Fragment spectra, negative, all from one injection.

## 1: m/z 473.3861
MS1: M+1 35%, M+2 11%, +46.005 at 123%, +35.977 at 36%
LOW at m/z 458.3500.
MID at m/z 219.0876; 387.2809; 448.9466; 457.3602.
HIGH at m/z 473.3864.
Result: Best ion formula, uncertain: C27H53O6-. This scan alone may not settle the call. RT 636 s.

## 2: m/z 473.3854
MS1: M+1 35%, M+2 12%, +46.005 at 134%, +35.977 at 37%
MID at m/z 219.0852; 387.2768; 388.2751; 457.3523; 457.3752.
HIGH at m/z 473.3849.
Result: Best ion formula, uncertain: C27H53O6-. This scan alone may not settle the call. RT 632 s.

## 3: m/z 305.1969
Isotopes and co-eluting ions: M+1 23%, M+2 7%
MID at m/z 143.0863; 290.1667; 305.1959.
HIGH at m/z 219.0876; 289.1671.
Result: Best ion formula, uncertain: C15H29O6-. This scan alone may not settle the call. RT 639 s.

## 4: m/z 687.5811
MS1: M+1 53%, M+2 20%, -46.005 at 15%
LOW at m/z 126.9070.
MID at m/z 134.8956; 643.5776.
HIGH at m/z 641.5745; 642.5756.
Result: Likely inorganic or metal-containing ion. RT 636 s.

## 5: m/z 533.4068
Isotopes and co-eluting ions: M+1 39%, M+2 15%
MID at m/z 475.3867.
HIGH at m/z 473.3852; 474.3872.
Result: Best ion formula, uncertain: C29H57O8-. Another ion of the same compound would help confirm this. RT 632 s.
Peak formulas, by exact mass: 473.3852 C27H53O6- (C2H4O2 lost)

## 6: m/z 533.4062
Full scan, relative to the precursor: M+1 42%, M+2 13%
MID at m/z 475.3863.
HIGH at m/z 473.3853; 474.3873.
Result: Best ion formula, uncertain: C29H57O8-. Another ion of the same compound would help confirm this. RT 634 s.
Peak formulas, by exact mass: 473.3853 C27H53O6- (C2H4O2 lost)

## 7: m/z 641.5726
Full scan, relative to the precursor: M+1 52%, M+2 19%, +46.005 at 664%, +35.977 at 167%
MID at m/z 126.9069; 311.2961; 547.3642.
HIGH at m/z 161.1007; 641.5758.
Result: Best ion formula, uncertain: C39H77O6-. RT 633 s.

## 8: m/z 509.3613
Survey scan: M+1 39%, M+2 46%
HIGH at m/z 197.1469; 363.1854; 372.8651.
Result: Best ion formula, uncertain: C27H54ClO6-. Another ion of the same compound would help confirm this. Much of the strong signal is not assigned to this ion. RT 639 s.

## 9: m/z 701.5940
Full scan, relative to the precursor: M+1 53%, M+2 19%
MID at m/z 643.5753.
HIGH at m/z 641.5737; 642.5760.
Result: Best ion formula, uncertain: C41H81O8-. Another ion of the same compound would help confirm this. RT 640 s.
Peak formulas, by exact mass: 641.5737 C39H77O6- (C2H4O2 lost)

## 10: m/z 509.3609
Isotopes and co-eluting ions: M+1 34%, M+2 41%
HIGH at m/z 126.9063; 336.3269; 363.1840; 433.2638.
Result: Best ion formula, uncertain: C27H54ClO6-. Another ion of the same compound would help confirm this. Much of the strong signal is not assigned to this ion. RT 632 s.

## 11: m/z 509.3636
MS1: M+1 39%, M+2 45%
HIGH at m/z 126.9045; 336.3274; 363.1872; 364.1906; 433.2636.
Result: Best ion formula, uncertain: C33H49O4-. This scan alone may not settle the call. Much of the strong signal is not assigned to this ion. RT 636 s.

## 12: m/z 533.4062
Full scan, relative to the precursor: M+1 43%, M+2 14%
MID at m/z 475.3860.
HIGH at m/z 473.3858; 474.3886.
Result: Best ion formula, uncertain: C29H57O8-. Another ion of the same compound would help confirm this. RT 636 s.
Peak formulas, by exact mass: 473.3858 C27H53O6- (C2H4O2 lost)

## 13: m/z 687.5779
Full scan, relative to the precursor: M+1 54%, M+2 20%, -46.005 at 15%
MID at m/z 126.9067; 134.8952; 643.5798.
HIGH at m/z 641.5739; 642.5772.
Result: Likely inorganic or metal-containing ion. RT 634 s.

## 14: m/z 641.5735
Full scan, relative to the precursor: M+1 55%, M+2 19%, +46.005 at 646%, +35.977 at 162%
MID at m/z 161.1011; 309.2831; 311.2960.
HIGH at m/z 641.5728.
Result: Best ion formula, uncertain: C39H77O6-. This scan alone may not settle the call. RT 635 s.

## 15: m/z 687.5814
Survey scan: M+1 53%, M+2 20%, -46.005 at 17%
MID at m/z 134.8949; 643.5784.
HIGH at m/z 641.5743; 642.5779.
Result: Likely inorganic or metal-containing ion. RT 638 s.

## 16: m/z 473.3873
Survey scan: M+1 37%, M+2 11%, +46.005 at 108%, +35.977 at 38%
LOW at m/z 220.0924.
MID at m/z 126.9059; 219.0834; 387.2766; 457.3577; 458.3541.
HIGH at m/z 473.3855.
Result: Best ion formula, uncertain: C27H53O6-. This scan alone may not settle the call. RT 642 s.

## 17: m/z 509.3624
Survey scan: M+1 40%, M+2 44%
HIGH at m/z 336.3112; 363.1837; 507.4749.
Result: Best ion formula, uncertain: C33H49O4-. This scan alone may not settle the call. Much of the strong signal is not assigned to this ion. RT 643 s.

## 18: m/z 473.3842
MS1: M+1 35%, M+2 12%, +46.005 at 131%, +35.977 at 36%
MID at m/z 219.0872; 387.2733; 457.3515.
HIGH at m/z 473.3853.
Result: Best ion formula, uncertain: C27H53O6-. This scan alone may not settle the call. RT 634 s.
Peak formulas, by exact mass: 473.3853 C27H53O6- (precursor); 219.0872 C9H15O6-

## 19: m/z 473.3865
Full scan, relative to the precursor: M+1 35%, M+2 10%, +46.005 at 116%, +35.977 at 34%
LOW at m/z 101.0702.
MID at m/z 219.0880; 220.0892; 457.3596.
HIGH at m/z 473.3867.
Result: Best ion formula, uncertain: C27H53O6-. This scan alone may not settle the call. RT 638 s.

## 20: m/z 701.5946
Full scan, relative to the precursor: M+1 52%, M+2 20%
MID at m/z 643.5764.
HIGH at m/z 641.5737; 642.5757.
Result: Best ion formula, uncertain: C41H81O8-. Another ion of the same compound would help confirm this. RT 642 s.
Peak formulas, by exact mass: 641.5737 C39H77O6- (C2H4O2 lost)

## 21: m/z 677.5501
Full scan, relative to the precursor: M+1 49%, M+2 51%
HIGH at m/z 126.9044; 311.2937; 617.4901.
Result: Likely inorganic or metal-containing ion. This scan alone may not settle the call. RT 634 s.

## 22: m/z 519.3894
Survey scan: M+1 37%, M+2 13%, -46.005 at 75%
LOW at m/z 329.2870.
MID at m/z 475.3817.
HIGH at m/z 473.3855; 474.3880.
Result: The ion is C28H55O8-. This scan alone may not settle the call. RT 632 s.
Peak formulas, by exact mass: 473.3855 C27H53O6- (CH2O2 lost)

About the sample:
Organism or sample type: Asparagopsis taxiformis
Mass spectrometer: Bruker timsTOF
This injection: time: Summer; sampling year: 2022; material: gametophyte thalli; month: 8
Data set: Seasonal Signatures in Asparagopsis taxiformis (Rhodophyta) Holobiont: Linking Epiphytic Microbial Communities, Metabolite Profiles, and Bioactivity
